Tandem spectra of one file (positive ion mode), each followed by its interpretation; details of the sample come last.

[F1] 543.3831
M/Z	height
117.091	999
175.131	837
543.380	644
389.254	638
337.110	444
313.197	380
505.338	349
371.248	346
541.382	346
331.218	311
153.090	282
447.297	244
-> Ranked ion formulas (unconfirmed): C29H55N2O5S+, score 0.14. RT 471 s.

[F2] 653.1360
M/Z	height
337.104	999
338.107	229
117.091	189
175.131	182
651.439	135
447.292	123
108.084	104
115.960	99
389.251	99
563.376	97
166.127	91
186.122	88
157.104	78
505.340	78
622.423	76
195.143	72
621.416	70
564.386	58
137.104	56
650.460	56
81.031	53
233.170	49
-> Unknown. RT 679 s.

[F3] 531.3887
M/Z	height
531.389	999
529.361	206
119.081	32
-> Composition C27H56NaO8+; not identified further. Another ion of the same compound would help confirm this. RT 463 s.

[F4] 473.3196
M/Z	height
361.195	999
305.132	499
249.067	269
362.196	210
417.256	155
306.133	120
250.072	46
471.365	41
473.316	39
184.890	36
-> Ion C29H46O3P+, likely [M+H]+ of C29H45O3P; structure open. RT 556 s.

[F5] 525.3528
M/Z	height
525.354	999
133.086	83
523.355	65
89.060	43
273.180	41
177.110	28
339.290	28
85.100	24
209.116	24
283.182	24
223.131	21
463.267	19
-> Small ions: 89.060 C4H9O2+, 85.100 C6H13+. RT 458 s.

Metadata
Sample origin: Homo sapiens
Mass spectrometer: maXis
This injection: treatment: before probiotic supplement; method: C18 RP-UHPLC, positive, Bruker maXis Impact; clinical group: pregnant; material: rectal swab
Study: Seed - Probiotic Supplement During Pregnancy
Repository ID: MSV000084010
